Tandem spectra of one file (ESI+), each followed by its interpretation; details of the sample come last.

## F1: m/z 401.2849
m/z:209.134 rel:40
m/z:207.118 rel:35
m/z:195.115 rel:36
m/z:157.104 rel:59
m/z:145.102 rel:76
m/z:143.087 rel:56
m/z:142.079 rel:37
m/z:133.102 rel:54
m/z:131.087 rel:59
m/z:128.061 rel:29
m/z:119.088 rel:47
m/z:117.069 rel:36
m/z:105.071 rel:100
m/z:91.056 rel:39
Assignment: Ranked ion formulas (unconfirmed): C21H41N2O3S+ 0.20. Retention 6.5 min.

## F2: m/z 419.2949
m/z:221.136 rel:49
m/z:208.124 rel:46
m/z:207.115 rel:38
m/z:197.131 rel:37
m/z:183.116 rel:55 assignment:C14H15+
m/z:159.113 rel:41
m/z:145.102 rel:84 assignment:C11H13+
m/z:143.085 rel:53 assignment:C11H11+
m/z:142.079 rel:46
m/z:133.100 rel:45
m/z:131.086 rel:43 assignment:C10H11+
m/z:119.086 rel:100 assignment:C9H11+
m/z:109.068 rel:75
m/z:105.071 rel:62 assignment:C8H9+
Assignment: Best ion formula, uncertain: C29H39O2+. (p = 0.64). Retention 6.5 min.

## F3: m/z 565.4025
m/z:565.403 rel:79 assignment:C40H53O2+ (precursor)
m/z:331.245 rel:52 assignment:C25H31+
m/z:263.176 rel:67
m/z:223.147 rel:53 assignment:C17H19+
m/z:221.140 rel:65
m/z:209.132 rel:52 assignment:C16H17+
m/z:208.123 rel:69
m/z:207.118 rel:70 assignment:C16H15+
m/z:195.117 rel:100 assignment:C15H15+
m/z:171.115 rel:63
m/z:145.101 rel:62 assignment:C11H13+
m/z:133.103 rel:54 assignment:C10H13+
m/z:121.104 rel:58
m/z:119.087 rel:64 assignment:C9H11+
Assignment: Best ion formula, uncertain: C40H53O2+. Class: Prenol lipids. (p = 0.56). Retention 6.7 min.

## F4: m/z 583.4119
m/z:504.358 rel:100
m/z:491.350 rel:46 assignment:C33H47O3+ (loss of C7H8)
m/z:365.251 rel:31 assignment:C25H33O2+
m/z:353.246 rel:38 assignment:C24H33O2+
m/z:352.239 rel:52
m/z:287.200 rel:32 assignment:C19H27O2+
m/z:221.151 rel:56
m/z:183.117 rel:32 assignment:C14H15+
m/z:159.118 rel:33 assignment:C12H15+
m/z:157.102 rel:40 assignment:C12H13+
m/z:145.103 rel:70 assignment:C11H13+
m/z:143.087 rel:35 assignment:C11H11+
m/z:119.086 rel:72 assignment:C9H11+
m/z:105.070 rel:35 assignment:C8H9+
Assignment: C40H55O3+; most likely C40H54O3 as [M+H]+. No structure assigned. Class: Prenol lipids. (p = 0.89). Retention 7.6 min.
Candidates for C40H54O3 [M+H]+, with the chance of each: Cyclodiadinoxanthin, CC(C#CC1=C(C)CC(O)CC1(C)C)=CC=CC(C)=CC=CC=C(C)C=CC=C(C)C=CC12OC(CC1(C)C)CC2(C)O, p=14%; 7,8-Didehydrodeepoxysalmoxanthin/ Gobiusxanthin, CC(C#CC1=C(C)CC(O)CC1(C)C)=CC=CC(C)=CC=CC=C(C)C=CC=C(C)C=CC1(O)C(C)=CC(O)CC1(C)C, p=10%; fritschiellaxanthin, CC(C=CC=C(C)C=CC1=C(C)C(=O)C(O)CC1(C)C)=CC=CC=C(C)C=CC=C(C)C=CC1C(C)=CC(O)CC1(C)C, p=6%; not listed, p=70%

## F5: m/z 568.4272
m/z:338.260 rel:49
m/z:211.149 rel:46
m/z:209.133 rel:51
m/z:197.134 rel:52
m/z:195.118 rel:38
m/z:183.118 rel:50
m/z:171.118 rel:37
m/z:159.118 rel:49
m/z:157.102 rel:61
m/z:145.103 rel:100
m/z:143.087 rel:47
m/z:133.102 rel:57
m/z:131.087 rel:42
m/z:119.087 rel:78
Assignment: Ranked ion formulas (unconfirmed): C32H58NO7+ 0.08. Retention 7.9 min.

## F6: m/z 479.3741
m/z:420.354 rel:27
m/z:419.352 rel:100 assignment:C27H47O3+ (loss of C2H4O2)
m/z:321.242 rel:12 assignment:C20H33O3+
m/z:293.210 rel:14 assignment:C18H29O3+
m/z:279.196 rel:13 assignment:C17H27O3+
m/z:265.181 rel:15 assignment:C16H25O3+
m/z:251.165 rel:10 assignment:C15H23O3+
m/z:219.140 rel:11 assignment:C14H19O2+
m/z:191.109 rel:10 assignment:C12H15O2+
m/z:177.092 rel:12 assignment:C11H13O2+
m/z:163.078 rel:11 assignment:C10H11O2+
m/z:153.057 rel:90 assignment:C8H9O3+
m/z:151.076 rel:16 assignment:C9H11O2+
m/z:125.062 rel:23 assignment:C7H9O2+
Assignment: Best ion formula, uncertain: C29H51O5+. (p = 0.54). Retention 8.0 min.

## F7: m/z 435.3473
m/z:375.324 rel:20 assignment:C25H43O2+ (loss of C2H4O2)
m/z:373.347 rel:17 assignment:C26H45O+ (loss of CH2O3)
m/z:277.207 rel:19
m/z:249.178 rel:17
m/z:235.164 rel:19
m/z:221.150 rel:24
m/z:193.122 rel:17 assignment:C12H17O2+
m/z:179.105 rel:20
m/z:175.119 rel:16
m/z:165.094 rel:18 assignment:C10H13O2+
m/z:153.057 rel:100 assignment:C8H9O3+
m/z:141.057 rel:15 assignment:C7H9O3+
m/z:125.062 rel:45 assignment:C7H9O2+
m/z:95.087 rel:15 assignment:C7H11+
Assignment: Best ion formula, uncertain: C27H47O4+. (p = 0.74). Retention 8.1 min.

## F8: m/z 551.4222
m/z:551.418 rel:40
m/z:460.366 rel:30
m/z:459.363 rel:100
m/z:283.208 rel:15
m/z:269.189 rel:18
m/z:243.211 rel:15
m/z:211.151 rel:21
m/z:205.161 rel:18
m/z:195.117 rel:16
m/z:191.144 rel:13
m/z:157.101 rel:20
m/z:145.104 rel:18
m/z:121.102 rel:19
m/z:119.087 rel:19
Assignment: Low-mass fragments fit 119.087 C9H11+. Ranked ion formulas (unconfirmed): C35H55N2O3+ 0.31. Retention 8.3 min.

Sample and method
Organisms in the study include: Solanum lycopersicum, Capsicum annuum, Solanum umbelliferum
Mass spectrometer: micrOTOF-Q II
Study design: Untargeted LC-MS/MS metabolomics of dissected aerial tissues of nightshade plants (tomato, pepper, bluewitch nightshade) to map metabolite distribution across plant parts for 3D ion maps. Tissue types such as leaf, stem, flower and fruit are compared.
Run details: material: leaf; extract: ethyl acetate:methanol:water 2:2:1
Dataset: 3D Nightshades MTQ
Repository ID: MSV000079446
